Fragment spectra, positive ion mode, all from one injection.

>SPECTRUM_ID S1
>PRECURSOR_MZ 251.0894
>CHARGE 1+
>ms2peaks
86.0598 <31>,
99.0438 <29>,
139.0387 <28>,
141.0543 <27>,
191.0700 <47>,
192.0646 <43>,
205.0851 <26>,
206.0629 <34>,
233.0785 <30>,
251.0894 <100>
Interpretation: Losses from the precursor: H2O to 233.0785, CH2O2 to 205.0851. Ion formula probably C11H16NaO5+. This ion alone may not settle the call. (p = 0.76). Eluted at 63 s.

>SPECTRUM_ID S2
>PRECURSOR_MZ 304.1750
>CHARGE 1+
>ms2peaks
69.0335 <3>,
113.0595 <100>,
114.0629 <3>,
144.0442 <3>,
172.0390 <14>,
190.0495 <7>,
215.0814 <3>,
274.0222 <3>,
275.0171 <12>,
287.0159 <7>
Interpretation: Likely C=C(C)C(=O)OCCOCCOCCOC(=O)C(=C)C (C14H22O6, [M+NH4]+). Class: Carboxylic acids and derivatives. (p = 0.71). Eluted at 76 s.
Ranked candidates for C14H22O6 [M+NH4]+: C=C(C)C(=O)OCCOCCOCCOC(=O)C(=C)C: 0.71; none of these: 0.29

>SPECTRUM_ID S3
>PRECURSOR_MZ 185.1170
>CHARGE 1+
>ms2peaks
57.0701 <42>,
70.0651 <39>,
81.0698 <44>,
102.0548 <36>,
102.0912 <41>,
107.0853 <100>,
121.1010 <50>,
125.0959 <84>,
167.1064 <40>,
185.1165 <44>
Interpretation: Losses from the precursor: H2O to 167.1064, C2H4O2 to 125.0959, CH2O2 + H2O to 121.1010. By mass alone: 125.0959 C8H13O+, 121.1010 C9H13+, 107.0853 C8H11+. No formula scored well. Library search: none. Eluted at 65 s.

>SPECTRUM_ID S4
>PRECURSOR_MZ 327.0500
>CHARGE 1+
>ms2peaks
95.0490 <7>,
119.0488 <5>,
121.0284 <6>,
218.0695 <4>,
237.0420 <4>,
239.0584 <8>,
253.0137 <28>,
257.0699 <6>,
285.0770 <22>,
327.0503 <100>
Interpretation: Likely metal adduct ion. (p = 0.55). Eluted at 82 s.

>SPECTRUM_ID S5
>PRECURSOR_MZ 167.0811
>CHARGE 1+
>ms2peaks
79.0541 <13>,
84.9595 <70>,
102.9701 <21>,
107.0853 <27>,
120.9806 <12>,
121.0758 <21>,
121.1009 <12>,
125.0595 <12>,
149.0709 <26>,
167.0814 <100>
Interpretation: Losses from the precursor: H2O to 149.0709, CH2O2 to 121.0758. Main product ions: 149.0709 C8H9N2O+, 125.0595 C7H9O2+, 121.0758 C7H9N2+, 79.0541 C6H7+. C8H11N2O2+; most likely C8H10N2O2 as [M+H]+. No structure assigned. Eluted at 77 s.

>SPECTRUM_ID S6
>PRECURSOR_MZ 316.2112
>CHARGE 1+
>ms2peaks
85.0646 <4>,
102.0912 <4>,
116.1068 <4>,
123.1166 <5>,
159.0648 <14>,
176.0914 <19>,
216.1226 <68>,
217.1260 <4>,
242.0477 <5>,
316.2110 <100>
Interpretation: Fragments: 216.1226 C10H18NO4+, 176.0914 C7H14NO4+. Tentatively COC(=O)CCC(=O)OCCN1C(C)(C)CC(O)CC1(C)C (C16H29NO5, [M+H]+). (p = 0.65). Eluted at 63 s.
Ranked candidates for C16H29NO5 [M+H]+: COC(=O)CCC(=O)OCCN1C(C)(C)CC(O)CC1(C)C: 0.65; C=C(CC(=O)OC)OOCCN1C(C)(C)CC(O)CC1(C)C: 0.06; COC(=O)CCC(=O)OCCN1C(C)(C)CCC(O)C1(C)C: 0.03; none of these: 0.26

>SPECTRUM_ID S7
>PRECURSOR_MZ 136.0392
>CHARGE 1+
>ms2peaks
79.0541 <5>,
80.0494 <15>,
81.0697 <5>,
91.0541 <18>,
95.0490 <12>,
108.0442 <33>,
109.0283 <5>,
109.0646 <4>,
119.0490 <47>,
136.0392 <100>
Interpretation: Losses from the precursor: HCN to 109.0283, CO to 108.0442. Fragment formulas: 109.0283 C6H5O2+, 108.0442 C6H6NO+, 80.0494 C5H6N+. The ion is C7H6NO2+. Eluted at 63 s.

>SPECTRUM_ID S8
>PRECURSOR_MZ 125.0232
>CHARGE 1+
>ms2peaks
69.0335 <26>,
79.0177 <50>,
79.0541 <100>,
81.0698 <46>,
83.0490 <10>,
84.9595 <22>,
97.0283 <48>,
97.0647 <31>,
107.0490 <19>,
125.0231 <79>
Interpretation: Losses from the precursor: CO to 97.0283, CH2O2 to 79.0177. Assigned ions: 97.0283 C5H5O2+, 79.0177 C5H3O+, 69.0335 C4H5O+. C6H5O3+; most likely C6H4O3 as [M+H]+. No structure assigned. Eluted at 82 s.

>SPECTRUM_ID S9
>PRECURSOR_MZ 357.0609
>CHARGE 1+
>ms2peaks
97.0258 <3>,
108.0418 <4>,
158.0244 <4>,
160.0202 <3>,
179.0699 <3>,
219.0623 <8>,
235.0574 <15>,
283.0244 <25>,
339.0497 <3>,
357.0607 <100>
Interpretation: Losses from the precursor: H2O to 339.0497. No formula scored well. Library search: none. Eluted at 70 s.

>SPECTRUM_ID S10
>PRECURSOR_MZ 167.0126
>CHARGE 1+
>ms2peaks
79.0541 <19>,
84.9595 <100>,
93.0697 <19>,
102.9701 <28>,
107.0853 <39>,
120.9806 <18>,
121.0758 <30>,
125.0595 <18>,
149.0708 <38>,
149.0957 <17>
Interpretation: Likely inorganic or metal-containing ion. A better scan would help confirm this. (p = 0.78). Eluted at 77 s.

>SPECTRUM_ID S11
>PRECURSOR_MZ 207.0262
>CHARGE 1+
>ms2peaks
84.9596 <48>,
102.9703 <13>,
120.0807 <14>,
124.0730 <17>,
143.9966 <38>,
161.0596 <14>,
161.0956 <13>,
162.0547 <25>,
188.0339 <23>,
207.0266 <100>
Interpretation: No formula scored well. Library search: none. Eluted at 79 s.

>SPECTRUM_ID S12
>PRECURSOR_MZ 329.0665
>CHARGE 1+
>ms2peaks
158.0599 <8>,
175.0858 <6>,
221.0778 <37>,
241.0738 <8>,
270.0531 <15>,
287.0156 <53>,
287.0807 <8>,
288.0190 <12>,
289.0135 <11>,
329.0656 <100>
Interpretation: No formula scored well. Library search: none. Eluted at 62 s.

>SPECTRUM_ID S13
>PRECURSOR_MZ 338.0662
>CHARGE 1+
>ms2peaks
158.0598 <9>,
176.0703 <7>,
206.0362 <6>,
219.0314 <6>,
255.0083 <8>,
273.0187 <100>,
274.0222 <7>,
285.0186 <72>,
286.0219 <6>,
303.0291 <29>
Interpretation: Losses from the precursor: H2O + NH3 to 303.0291. Peaks explained: 285.0186 C12H11Cl2N2O2+, 273.0187 C11H11Cl2N2O2+. C12H18Cl2N3O4+; most likely C12H14Cl2N2O4 as [M+NH4]+. No structure assigned. Class: Benzene and substituted derivatives. (p = 0.86). Eluted at 61 s.
Ranked candidates for C12H14Cl2N2O4 [M+NH4]+: NC(=O)c1ccc(C(O)C(CO)NC(=O)C(Cl)Cl)cc1: 0.18; O=CNc1ccc(C(O)C(CO)NC(=O)C(Cl)Cl)cc1 (in silico): 0.12; none of these: 0.70

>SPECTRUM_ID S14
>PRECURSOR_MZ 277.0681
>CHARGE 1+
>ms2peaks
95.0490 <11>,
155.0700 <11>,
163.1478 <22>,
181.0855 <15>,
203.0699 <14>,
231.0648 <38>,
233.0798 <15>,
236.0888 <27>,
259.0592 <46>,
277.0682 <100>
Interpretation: Ion formula probably C12H14NaO6+. A better scan would help confirm this. Eluted at 84 s.

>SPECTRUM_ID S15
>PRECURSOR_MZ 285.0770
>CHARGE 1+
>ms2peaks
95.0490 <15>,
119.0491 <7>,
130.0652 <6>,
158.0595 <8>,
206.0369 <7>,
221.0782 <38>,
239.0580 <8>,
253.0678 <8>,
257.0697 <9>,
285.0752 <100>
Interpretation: By mass alone: 130.0652 C9H8N+, 95.0490 C6H7O+. Possible markers: 130.0652 (indole methylene). No formula scored well. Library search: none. Eluted at 80 s.

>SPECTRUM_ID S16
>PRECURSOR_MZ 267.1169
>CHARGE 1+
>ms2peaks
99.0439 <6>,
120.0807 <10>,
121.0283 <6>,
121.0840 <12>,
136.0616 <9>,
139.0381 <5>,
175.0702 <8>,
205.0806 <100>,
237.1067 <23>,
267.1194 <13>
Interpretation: Losses from the precursor: CH2O to 237.1067. C8H16N6NaO3+; most likely C8H16N6O3 as [M+Na]+. No structure assigned. A better scan would help confirm this. (p = 0.73). Eluted at 82 s.
Ranked candidates for C8H16N6O3 [M+Na]+: COCN(COC)c1nc(N)nc(NCO)n1: 0.34; COCNc1nc(NCO)nc(NCOC)n1: 0.07; COCNc1nc(N)nc(N(CO)COC)n1: 0.04; none of these: 0.55

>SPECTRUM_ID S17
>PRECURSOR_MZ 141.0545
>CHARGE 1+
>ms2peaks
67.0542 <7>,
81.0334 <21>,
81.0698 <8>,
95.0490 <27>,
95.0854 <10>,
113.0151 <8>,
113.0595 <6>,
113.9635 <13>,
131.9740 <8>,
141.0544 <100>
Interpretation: Losses from the precursor: CO to 113.0595, CH2O2 to 95.0490, C2H4O2 to 81.0334, C2H2O3 to 67.0542. Fragments: 113.0595 C6H9O2+, 95.0490 C6H7O+, 81.0334 C5H5O+, 67.0542 C5H7+. Ion formula probably C7H9O3+. (p = 0.90). Eluted at 76 s.

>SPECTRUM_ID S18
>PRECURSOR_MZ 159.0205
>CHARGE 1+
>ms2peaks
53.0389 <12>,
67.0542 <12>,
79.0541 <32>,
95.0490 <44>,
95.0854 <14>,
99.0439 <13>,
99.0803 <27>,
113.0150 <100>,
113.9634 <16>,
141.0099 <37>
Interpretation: Losses from the precursor: H2O to 141.0099, CH2O2 to 113.0150. C7H8ClO2+; most likely C7H7ClO2 as [M+H]+. No structure assigned. (p = 0.82). Eluted at 76 s.
Ranked candidates for C7H7ClO2 [M+H]+: O=C(O)C=CC=CC=CCl (in silico): 0.13; none of these: 0.87

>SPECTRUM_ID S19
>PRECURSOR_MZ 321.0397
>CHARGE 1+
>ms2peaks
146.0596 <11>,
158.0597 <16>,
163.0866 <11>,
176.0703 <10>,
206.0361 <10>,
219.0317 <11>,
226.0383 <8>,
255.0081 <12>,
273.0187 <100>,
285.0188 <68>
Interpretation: Losses from the precursor: 2 H2O to 285.0188. Fragment formulas: 285.0188 C12H11Cl2N2O2+, 273.0187 C11H11Cl2N2O2+, 255.0081 C11H9Cl2N2O+, 219.0317 C11H8ClN2O+, 158.0597 C10H8NO+, 146.0596 C9H8NO+. Tentatively NC(=O)c1ccc(C(O)C(CO)NC(=O)C(Cl)Cl)cc1 or a related isomer (C12H14Cl2N2O4, [M+H]+). (p = 0.51). Eluted at 67 s.
Ranked candidates for C12H14Cl2N2O4 [M+H]+: NC(=O)c1ccc(C(O)C(CO)NC(=O)C(Cl)Cl)cc1: 0.36; O=CNc1ccc(C(O)C(CO)NC(=O)C(Cl)Cl)cc1 (in silico): 0.03; none of these: 0.61

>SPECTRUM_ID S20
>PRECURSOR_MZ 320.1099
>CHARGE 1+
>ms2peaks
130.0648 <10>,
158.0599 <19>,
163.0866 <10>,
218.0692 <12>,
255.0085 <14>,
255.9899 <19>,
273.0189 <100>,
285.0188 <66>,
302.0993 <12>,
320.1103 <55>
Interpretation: Losses from the precursor: H2O to 302.0993. Ion formula probably C14H19NNaO6+. A better scan would help confirm this. Some main peaks are unassigned, so the spectrum may be mixed. Eluted at 64 s.

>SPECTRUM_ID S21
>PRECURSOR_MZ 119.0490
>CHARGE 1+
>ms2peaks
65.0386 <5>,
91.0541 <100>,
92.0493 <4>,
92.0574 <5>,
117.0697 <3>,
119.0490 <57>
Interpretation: Losses from the precursor: CO to 91.0541. The ion is C8H7O+. (p = 0.99). Eluted at 81 s.
Ranked candidates for C8H8O2 [M+H-H2O]+: Phenylacetic acid, O=C(O)Cc1ccccc1: 0.30; none of these: 0.70

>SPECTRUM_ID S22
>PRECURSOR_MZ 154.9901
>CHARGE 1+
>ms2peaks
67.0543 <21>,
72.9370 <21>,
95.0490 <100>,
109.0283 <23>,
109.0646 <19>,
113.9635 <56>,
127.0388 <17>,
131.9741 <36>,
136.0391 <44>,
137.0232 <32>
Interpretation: Probably not a sample metabolite as such: iron adduct ion, FeC4H7N2O+. A better scan would help confirm this. (p = 0.92). Eluted at 73 s.

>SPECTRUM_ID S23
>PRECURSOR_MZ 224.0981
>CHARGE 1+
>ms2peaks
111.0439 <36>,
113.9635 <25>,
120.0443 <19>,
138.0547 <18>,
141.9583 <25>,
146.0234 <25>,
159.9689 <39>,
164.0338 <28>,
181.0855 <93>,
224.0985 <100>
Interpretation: No formula scored well. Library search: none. Eluted at 75 s.

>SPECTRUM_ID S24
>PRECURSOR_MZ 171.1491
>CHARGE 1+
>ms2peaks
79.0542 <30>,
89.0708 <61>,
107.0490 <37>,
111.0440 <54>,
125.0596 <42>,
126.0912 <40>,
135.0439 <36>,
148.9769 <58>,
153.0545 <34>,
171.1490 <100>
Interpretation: Losses from the precursor: C2H7N to 126.0912. The ion is C9H19N2O+. A better scan would help confirm this. Eluted at 72 s.

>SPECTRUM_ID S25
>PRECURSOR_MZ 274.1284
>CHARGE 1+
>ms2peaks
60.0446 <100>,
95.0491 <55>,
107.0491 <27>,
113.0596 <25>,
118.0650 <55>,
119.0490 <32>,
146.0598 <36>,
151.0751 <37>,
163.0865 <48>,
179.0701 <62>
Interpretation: Ion formula probably C12H20NO6+. A better scan would help confirm this. (p = 0.87). Eluted at 73 s.

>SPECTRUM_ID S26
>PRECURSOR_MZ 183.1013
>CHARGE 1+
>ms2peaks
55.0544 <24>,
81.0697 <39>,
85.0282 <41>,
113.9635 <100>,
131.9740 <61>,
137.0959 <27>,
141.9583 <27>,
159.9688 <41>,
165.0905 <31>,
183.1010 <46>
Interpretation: Losses from the precursor: H2O to 165.0905, CH2O2 to 137.0959. Peaks explained: 165.0905 C10H13O2+, 137.0959 C9H13O+, 85.0282 C4H5O2+, 81.0697 C6H9+. The ion is C10H15O3+. (p = 0.99). Eluted at 68 s.

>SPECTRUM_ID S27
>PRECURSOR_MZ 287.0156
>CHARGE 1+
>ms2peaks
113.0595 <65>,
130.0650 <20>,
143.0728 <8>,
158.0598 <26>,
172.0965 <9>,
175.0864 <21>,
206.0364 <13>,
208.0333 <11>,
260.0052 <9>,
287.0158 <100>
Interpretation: Losses from the precursor: HCN to 260.0052. Tentative formulas, best first: C10H11N2O4S2+ (score 0.11, explains 54%). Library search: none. Eluted at 62 s.

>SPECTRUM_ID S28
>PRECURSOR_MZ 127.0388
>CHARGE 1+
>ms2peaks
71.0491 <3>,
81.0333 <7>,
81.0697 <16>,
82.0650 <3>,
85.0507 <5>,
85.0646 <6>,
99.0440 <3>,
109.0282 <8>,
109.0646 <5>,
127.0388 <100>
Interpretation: Losses from the precursor: H2O to 109.0282, CO to 99.0440, CH2O2 to 81.0333. Fragments: 109.0282 C6H5O2+, 99.0440 C5H7O2+, 81.0333 C5H5O+, 71.0491 C4H7O+. The ion is C6H7O3+. Eluted at 77 s.

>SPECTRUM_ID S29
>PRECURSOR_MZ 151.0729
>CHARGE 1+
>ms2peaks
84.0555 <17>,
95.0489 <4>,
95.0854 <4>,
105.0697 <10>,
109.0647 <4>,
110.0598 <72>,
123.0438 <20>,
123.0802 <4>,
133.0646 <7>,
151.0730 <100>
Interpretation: Ion formula probably C7H12NaO2+. This ion alone may not settle the call. Eluted at 78 s.

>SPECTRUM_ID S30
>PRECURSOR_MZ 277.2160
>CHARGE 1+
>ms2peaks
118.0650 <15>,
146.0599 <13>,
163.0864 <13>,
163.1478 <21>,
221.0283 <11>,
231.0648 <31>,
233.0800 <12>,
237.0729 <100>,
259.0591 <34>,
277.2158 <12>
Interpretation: Ion formula probably C18H29O2+. Some main peaks are unassigned, so the spectrum may be mixed. Eluted at 64 s.

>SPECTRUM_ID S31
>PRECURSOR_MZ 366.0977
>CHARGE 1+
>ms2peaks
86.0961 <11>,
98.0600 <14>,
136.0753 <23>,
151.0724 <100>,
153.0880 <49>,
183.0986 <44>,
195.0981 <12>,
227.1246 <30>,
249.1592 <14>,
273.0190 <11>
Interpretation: By mass alone: 136.0753 C8H10NO+, 98.0600 C5H8NO+, 86.0961 C5H12N+. Possible markers: 136.0753 (tyrosine immonium). No formula scored well. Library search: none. Eluted at 65 s.

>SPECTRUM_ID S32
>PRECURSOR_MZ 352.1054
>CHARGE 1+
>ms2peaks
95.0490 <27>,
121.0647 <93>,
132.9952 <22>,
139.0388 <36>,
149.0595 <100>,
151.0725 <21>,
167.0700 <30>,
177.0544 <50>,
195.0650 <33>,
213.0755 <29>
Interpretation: Probably not a sample metabolite as such: calcium adduct ion, CaC15H22NO6+. (p = 0.52). Eluted at 73 s.

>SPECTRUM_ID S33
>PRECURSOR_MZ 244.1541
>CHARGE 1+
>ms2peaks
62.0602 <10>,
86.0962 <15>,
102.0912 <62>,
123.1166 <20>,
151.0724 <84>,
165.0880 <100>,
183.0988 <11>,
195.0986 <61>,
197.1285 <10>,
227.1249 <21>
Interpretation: Ion formula probably C12H22NO4+. Some main peaks are unassigned, so the spectrum may be mixed. Eluted at 80 s.

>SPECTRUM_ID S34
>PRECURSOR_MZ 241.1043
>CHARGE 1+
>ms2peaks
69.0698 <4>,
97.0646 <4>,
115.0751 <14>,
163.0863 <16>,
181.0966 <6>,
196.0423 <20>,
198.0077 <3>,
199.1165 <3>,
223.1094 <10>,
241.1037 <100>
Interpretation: The ion is C10H18NaO5+. A better scan would help confirm this. Eluted at 67 s.

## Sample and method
Sample origin: Alternaria
Instrument: Q Exactive
Study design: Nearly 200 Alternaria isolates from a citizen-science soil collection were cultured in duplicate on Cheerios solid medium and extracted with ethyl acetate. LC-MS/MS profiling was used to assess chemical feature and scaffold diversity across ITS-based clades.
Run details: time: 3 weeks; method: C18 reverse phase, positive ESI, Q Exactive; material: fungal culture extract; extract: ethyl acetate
Study: Chemical and Genetic Fungal Diversity
